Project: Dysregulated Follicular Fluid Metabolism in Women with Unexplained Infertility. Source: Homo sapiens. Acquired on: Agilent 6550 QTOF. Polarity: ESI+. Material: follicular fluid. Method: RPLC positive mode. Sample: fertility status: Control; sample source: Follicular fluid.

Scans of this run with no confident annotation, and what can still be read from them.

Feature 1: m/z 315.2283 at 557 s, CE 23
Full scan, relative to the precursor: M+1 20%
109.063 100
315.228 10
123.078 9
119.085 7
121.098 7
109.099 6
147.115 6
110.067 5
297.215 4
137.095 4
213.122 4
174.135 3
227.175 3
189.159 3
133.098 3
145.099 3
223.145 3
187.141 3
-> Tentatively progesterone, CC(=O)C1CCC2C3CCC4=CC(=O)CCC4(C)C3CCC12C or a related isomer (C21H30O2, [M+H]+). Likely class: Steroids and steroid derivatives. A better scan would help confirm this. Confidence 0.67.
Assigned peaks: 109.063 C7H9O+ | 119.085 C9H11+ | 147.115 C11H15+ | 315.228 C21H31O2+ (precursor)
Chance of each structure for C21H30O2 [M+H]+: progesterone, CC(=O)C1CCC2C3CCC4=CC(=O)CCC4(C)C3CCC12C, p=47% | CC(=O)C1CCC2C1CCC1(C)C2CCC2=CC(=O)CCC21C, p=14% | C=C1CCC(O)CC1=CC=C1CCCC2(C)C(C(C)=O)CCC12, p=9% | CC(C)C12CCC3C(CCC4=CC(=O)CCC43C)C1CCC2=O, p=5% | CC(=O)C1CCC2C3CCC4=CCC(=O)CC4(C)C3CCC12C, p=3% | none of these, p=22%

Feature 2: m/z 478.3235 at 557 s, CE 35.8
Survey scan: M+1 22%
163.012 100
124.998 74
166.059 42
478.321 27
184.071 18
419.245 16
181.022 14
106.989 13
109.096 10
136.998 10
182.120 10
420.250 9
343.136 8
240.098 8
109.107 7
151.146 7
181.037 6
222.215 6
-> Composition C24H49NO6P+; not identified further. This ion alone may not settle the call.

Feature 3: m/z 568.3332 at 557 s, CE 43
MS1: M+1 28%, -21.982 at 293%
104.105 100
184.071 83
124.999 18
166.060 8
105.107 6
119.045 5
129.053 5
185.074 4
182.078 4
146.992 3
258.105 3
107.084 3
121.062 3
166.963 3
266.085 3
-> Ion C30H51NO7P+, likely [M+H]+ of C30H50NO7P; structure open. Likely class: Glycerophospholipids. Confidence 0.83.
Assigned peaks: 104.105 C5H14NO+ | 124.999 C2H6O4P+ | 129.053 C6H9O3+ | 184.071 C5H15NO4P+

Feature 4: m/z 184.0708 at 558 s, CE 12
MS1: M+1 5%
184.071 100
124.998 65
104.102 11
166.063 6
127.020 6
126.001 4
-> Composition C5H15NO4P+; not identified further. A better scan would help confirm this. Confidence 0.96.
Assigned peaks: 124.998 C2H6O4P+ loss of C3H9N | 184.071 C5H15NO4P+ (precursor)

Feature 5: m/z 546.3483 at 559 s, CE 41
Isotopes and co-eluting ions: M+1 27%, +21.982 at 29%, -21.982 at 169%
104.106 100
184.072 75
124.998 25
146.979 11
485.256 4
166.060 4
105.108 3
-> Probably LPC 18:0, C26H54NO7P, as [M+Na]+. This ion alone may not settle the call. Confidence 0.84.
Assigned peaks: 104.106 C5H14NO+

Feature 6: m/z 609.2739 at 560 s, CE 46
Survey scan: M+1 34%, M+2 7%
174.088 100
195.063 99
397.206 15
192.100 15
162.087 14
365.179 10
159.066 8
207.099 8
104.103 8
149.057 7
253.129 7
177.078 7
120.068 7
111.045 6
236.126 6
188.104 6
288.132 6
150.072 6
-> Composition C33H41N2O9+; not identified further. Likely class: Corynanthean-type alkaloids. Confidence 1.00.
Assigned peaks: 192.100 C11H14NO2+ | 195.063 C10H11O4+ | 236.126 C13H18NO3+ | 365.179 C16H29O9+ | 397.206 C20H31NO7+•

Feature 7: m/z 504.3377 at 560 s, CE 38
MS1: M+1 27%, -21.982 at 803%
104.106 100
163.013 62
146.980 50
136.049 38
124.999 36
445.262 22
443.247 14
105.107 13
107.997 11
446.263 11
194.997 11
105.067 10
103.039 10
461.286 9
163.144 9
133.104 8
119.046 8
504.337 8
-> A weak lead: LPC O-16:0, C24H52NO6P, [M+Na]+. Confidence 0.59.
Assigned peaks: 103.039 C4H7O3+ | 104.106 C5H14NO+ | 146.980 C2H5NaO4P+ | 163.013 C3H9NaO4P+ | 504.337 C24H52NNaO6P+ (precursor)

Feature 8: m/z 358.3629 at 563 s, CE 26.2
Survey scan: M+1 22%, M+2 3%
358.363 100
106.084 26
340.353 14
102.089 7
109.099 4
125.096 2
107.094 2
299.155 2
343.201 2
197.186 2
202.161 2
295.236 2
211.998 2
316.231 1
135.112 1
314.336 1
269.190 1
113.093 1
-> Precursor loses H2O to 340.353. Fragments with one fitting formula: 125.096 C8H13O+.

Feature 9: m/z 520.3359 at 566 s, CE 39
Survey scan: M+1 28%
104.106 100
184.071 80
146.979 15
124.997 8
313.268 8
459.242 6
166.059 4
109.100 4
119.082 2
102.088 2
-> Ion C26H51NO7P+, likely [M+H]+ of C26H50NO7P; structure open. Likely class: Glycerophospholipids. Confidence 0.85.
Assigned peaks: 104.106 C5H14NO+ | 184.071 C5H15NO4P+

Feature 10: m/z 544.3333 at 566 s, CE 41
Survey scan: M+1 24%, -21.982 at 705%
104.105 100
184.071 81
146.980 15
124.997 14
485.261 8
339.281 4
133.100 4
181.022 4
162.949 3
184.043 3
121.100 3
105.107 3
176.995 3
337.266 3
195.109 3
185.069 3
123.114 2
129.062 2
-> Probably LPC 18:1, C26H52NO7P, as [M+Na]+. This ion alone may not settle the call. Confidence 0.85.
Assigned peaks: 104.105 C5H14NO+ | 146.980 C2H5NaO4P+ | 485.261 C23H43NaO7P+ loss of C3H9N

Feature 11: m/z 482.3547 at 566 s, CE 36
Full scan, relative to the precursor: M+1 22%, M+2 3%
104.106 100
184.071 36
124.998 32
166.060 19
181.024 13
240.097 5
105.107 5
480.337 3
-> Probably LPC O-16:0, C24H52NO6P, as [M+H]+. Confidence 0.73.
Assigned peaks: 104.106 C5H14NO+ | 124.998 C2H6O4P+ | 181.024 C5H10O5P+ | 184.071 C5H15NO4P+ | 240.097 C8H19NO5P+

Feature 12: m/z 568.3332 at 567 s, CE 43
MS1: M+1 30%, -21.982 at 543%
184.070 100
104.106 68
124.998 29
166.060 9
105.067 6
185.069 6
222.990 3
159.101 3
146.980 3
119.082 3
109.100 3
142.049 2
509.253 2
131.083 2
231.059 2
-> Composition C30H51NO7P+; not identified further. A better scan would help confirm this.

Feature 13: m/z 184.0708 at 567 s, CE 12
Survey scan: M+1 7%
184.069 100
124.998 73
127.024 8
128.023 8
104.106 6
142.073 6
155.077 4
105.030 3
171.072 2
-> Precursor loses C3H9N to 124.998. Fragments with one fitting formula: 104.106 C5H14NO+.

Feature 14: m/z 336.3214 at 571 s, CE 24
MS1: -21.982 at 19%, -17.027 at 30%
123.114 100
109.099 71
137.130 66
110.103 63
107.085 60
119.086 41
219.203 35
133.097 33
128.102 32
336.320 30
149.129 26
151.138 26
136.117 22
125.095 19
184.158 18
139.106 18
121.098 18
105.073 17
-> Fragments with one fitting formula: 125.095 C8H13O+, 109.099 C8H13+, 107.085 C8H11+.

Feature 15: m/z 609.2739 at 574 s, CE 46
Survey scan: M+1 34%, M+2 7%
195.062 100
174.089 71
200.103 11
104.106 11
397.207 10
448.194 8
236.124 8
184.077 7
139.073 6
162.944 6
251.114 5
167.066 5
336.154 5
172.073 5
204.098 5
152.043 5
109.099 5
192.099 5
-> Composition C33H41N2O9+; not identified further.

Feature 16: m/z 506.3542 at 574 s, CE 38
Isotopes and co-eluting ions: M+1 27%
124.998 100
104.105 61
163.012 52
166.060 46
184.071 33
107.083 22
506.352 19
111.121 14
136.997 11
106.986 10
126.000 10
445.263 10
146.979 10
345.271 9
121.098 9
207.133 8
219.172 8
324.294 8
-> Best ion formula, uncertain: C26H53NO6P+. A better scan would help confirm this. Much of the strong signal is not assigned to this ion.

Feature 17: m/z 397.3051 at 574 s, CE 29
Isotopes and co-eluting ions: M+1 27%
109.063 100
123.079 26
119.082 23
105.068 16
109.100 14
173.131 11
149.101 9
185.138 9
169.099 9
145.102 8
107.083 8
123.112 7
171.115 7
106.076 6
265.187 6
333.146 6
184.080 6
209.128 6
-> Best ion formula, uncertain: C27H41O2+. A better scan would help confirm this. Confidence 0.89.
Assigned peaks: 109.063 C7H9O+ | 109.100 C8H13+ | 123.079 C8H11O+ | 169.099 C13H13+ | 171.115 C13H15+ | 173.131 C13H17+

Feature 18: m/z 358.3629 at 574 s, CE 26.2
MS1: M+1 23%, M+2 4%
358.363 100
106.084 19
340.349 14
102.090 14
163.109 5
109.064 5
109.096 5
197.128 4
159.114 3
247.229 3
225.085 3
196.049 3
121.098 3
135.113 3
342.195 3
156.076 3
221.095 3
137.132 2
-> Fragments with one fitting formula: 137.132 C10H17+.

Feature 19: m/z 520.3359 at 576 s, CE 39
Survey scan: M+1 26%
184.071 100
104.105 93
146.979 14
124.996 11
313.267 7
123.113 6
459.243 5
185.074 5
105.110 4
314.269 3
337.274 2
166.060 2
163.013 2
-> Ion C26H51NO7P+, likely [M+H]+ of C26H50NO7P; structure open. Likely class: Glycerophospholipids. A better scan would help confirm this. Confidence 0.91.
Assigned peaks: 104.105 C5H14NO+ | 184.071 C5H15NO4P+

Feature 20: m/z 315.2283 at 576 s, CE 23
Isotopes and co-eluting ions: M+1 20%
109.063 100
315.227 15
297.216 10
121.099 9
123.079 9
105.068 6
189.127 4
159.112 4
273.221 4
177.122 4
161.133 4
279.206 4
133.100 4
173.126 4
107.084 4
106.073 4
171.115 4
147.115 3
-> Tentatively progesterone, CC(=O)C1CCC2C3CCC4=CC(=O)CCC4(C)C3CCC12C or a related isomer (C21H30O2, [M+H]+). Likely class: Steroids and steroid derivatives. A better scan would help confirm this. Confidence 0.66.
Assigned peaks: 109.063 C7H9O+ | 123.079 C8H11O+ | 189.127 C13H17O+ | 315.227 C21H31O2+ (precursor)
Chance of each structure for C21H30O2 [M+H]+: progesterone, CC(=O)C1CCC2C3CCC4=CC(=O)CCC4(C)C3CCC12C, p=47% | CC(=O)C1CCC2C1CCC1(C)C2CCC2=CC(=O)CCC21C, p=14% | C=C1CCC(O)CC1=CC=C1CCCC2(C)C(C(C)=O)CCC12, p=9% | CC(C)C12CCC3C(CCC4=CC(=O)CCC43C)C1CCC2=O, p=5% | CC(=O)C1CCC2C3CCC4=CCC(=O)CC4(C)C3CCC12C, p=3% | none of these, p=22%

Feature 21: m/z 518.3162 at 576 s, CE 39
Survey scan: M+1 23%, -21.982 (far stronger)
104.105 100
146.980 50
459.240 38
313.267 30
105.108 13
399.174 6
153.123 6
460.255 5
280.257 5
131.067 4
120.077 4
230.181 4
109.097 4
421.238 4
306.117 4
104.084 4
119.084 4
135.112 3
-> Probably LPC 16:0, C24H50NO7P, as [M+Na]+. A better scan would help confirm this. Confidence 0.87.
Assigned peaks: 104.105 C5H14NO+ | 146.980 C2H5NaO4P+ | 153.123 C8H18NaO+

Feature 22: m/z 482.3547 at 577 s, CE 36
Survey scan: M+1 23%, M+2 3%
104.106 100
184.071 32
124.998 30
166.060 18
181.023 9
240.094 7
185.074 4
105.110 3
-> Probably LPC O-16:0, C24H52NO6P, as [M+H]+. Confidence 0.88.
Assigned peaks: 104.106 C5H14NO+ | 124.998 C2H6O4P+ | 184.071 C5H15NO4P+

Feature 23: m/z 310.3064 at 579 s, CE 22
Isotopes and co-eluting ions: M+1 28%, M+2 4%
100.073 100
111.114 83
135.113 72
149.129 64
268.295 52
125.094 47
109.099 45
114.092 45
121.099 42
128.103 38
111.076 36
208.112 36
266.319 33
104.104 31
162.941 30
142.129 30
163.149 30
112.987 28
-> Best ion formula, uncertain: C20H40NO+. A better scan would help confirm this. Much of the strong signal is not assigned to this ion.

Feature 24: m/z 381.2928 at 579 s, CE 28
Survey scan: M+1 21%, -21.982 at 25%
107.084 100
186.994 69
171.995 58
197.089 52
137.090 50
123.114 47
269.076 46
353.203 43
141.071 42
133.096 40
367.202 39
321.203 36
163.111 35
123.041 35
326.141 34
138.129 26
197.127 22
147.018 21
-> Fragments with one fitting formula: 163.111 C11H15O+, 133.096 C5H13N2O2+, 107.084 C8H11+.

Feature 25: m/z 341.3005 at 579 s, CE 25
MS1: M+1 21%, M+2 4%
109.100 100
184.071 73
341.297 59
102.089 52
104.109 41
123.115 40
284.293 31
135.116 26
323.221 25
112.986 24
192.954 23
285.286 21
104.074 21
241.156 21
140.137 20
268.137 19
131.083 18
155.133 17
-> Fragments with one fitting formula: 135.116 C10H15+, 123.115 C9H15+, 109.100 C8H13+.
